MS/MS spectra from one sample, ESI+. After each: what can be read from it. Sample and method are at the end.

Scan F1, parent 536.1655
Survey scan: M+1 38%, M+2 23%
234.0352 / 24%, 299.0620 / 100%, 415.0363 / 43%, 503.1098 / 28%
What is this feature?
Likely siloxane background ion. This scan alone may not settle the call. tR 3.2 min. Collision energy 23.

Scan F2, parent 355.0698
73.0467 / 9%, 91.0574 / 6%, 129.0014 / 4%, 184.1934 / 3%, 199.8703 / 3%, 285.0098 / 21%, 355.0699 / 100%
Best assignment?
Likely siloxane background ion. tR 3.1 min. Collision energy 23.

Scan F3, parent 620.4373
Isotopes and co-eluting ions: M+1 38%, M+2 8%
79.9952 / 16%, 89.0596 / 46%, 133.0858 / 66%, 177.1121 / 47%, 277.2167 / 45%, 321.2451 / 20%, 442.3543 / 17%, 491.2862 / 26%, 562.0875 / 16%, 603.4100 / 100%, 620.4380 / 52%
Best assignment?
Tentatively Igepal CA, CC(C)(C)CC(C)(C)c1ccc(OCCOCCOCCOCCOCCOCCOCCOCCOCCO)cc1 (C32H58O10, [M+NH4]+). tR 3.2 min. Collision energy 23.
Ranked candidates for C32H58O10 [M+NH4]+: Igepal CA, CC(C)(C)CC(C)(C)c1ccc(OCCOCCOCCOCCOCCOCCOCCOCCOCCO)cc1, p=69%; CCCCCCCCc1ccc(OCCOCCOCCOCCOCCOCCOCCOCCOCCO)cc1, p=6%; something else, p=25%
Assigned peaks: 620.4380 precursor; 603.4100 C32H59O10+; 491.2862 C24H43O10+; 321.2451 C23H31N+•; 277.2167 C18H29O2+; 177.1121 C8H17O4+; 133.0858 C6H13O3+; 89.0596 C4H9O2+

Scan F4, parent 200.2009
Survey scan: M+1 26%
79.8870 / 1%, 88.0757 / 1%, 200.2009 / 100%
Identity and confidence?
Tentatively Dodecanamide, CCCCCCCCCCCC(N)=O or a related isomer (C12H25NO, [M+H]+). This scan alone may not settle the call. tR 3.2 min. Collision energy 23.
Ranked candidates for C12H25NO [M+H]+: Dodecanamide, CCCCCCCCCCCC(N)=O, p=54%; something else, p=46%
Assigned peaks: 200.2009 precursor; 88.0757 C4H10NO+

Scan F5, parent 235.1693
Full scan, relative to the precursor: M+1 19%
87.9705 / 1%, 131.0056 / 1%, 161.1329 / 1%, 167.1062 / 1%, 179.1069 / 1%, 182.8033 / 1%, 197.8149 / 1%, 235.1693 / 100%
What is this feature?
Composition C15H23O2+; not identified further. tR 3.2 min. Collision energy 23.

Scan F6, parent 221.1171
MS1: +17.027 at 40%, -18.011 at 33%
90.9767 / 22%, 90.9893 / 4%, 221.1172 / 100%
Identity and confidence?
Best ion formula, uncertain: C13H17O3+. This scan alone may not settle the call. tR 3.2 min. Collision energy 23.

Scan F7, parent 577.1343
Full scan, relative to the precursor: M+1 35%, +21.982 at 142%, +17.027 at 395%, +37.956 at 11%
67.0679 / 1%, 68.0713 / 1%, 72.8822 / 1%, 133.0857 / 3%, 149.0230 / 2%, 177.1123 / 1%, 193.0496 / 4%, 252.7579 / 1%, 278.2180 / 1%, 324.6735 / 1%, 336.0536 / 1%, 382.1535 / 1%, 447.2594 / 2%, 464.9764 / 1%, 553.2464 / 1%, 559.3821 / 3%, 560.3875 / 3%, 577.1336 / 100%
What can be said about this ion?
Best ion formula, uncertain: C30H25O12+. tR 3.2 min. Collision energy 23.

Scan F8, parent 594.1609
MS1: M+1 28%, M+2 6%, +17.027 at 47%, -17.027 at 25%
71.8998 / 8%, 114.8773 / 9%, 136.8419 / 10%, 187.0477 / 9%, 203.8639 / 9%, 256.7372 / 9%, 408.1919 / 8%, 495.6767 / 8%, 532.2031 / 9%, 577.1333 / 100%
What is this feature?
Best ion formula, uncertain: C30H28NO12+. This scan alone may not settle the call. tR 3.2 min. Collision energy 23.
Assigned peaks: 577.1333 C30H25O12+

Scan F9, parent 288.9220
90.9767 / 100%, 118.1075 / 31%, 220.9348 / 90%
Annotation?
Likely inorganic or metal-containing ion. This scan alone may not settle the call. tR 3.1 min. Collision energy 23.

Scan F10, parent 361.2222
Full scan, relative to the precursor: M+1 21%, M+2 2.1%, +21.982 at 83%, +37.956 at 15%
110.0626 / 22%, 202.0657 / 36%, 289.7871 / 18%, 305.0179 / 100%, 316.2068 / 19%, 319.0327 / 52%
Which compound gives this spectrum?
Best ion formula, uncertain: C18H33O7+. This scan alone may not settle the call. Some main peaks are unassigned, so the spectrum may be mixed. tR 3.2 min. Collision energy 23.

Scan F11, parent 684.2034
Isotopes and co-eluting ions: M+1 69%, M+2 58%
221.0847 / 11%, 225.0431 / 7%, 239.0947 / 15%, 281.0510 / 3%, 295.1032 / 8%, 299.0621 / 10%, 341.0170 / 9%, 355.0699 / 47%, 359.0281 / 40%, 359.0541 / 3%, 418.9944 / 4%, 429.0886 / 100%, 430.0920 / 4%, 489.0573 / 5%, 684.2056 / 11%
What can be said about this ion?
Likely siloxane background ion. tR 3.2 min. Collision energy 23.

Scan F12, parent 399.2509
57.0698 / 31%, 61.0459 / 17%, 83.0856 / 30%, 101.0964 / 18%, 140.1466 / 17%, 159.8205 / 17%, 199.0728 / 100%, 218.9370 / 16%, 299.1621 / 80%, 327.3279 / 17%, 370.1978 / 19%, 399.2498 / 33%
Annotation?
Likely Tri(butoxyethyl)phosphate, CCCCOCCOP(=O)(OCCOCCCC)OCCOCCCC (C18H39O7P, [M+H]+). The spectrum may be mixed. tR 3.2 min. Collision energy 23.
Ranked candidates for C18H39O7P [M+H]+: Tri(butoxyethyl)phosphate, CCCCOCCOP(=O)(OCCOCCCC)OCCOCCCC, p=88%; something else, p=12%
Assigned peaks: 399.2498 precursor; 299.1621 C12H28O6P+ (piece *OP(=O)(OCCOCCCC)OCCOCCCC); 199.0728 C6H16O5P+; 101.0964 C6H13O+ (piece *CCOCCCC); 83.0856 C6H11+; 57.0698 C4H9+ (piece *CCCC)

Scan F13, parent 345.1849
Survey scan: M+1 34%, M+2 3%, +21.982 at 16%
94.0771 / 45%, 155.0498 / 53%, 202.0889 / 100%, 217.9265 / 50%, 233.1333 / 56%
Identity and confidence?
Best ion formula, uncertain: C24H25O2+. This scan alone may not settle the call. tR 3.1 min. Collision energy 23.
Assigned peaks: 233.1333 C18H17+; 155.0498 C11H7O+

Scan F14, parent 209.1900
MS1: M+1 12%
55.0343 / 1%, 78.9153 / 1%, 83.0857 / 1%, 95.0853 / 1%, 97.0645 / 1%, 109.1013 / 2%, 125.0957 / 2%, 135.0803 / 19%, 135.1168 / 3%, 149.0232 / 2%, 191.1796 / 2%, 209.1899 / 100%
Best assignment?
Ion C14H25O+, likely [M+H]+ of C14H24O; structure open. tR 3.1 min. Collision energy 23.

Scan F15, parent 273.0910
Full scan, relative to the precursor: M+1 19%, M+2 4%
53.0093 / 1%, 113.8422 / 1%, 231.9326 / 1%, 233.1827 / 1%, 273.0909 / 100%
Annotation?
Best ion formula, uncertain: C19H13O2+. This scan alone may not settle the call. tR 3.1 min. Collision energy 23.

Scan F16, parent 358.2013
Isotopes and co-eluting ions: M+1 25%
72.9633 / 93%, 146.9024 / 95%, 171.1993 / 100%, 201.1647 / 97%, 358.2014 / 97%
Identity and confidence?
Best ion formula, uncertain: C21H28NO4+. This scan alone may not settle the call. tR 3.2 min. Collision energy 23.

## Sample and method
Source: Homo sapiens
Mass spectrometer: Thermo Orbitrap Exploris 240
Time: 48 hours post infection
Treatment: HCMV infection (TB40/E-GFP)
Material: cultured fibroblast cells
Strain: HFF-hTERT fibroblasts
Sample: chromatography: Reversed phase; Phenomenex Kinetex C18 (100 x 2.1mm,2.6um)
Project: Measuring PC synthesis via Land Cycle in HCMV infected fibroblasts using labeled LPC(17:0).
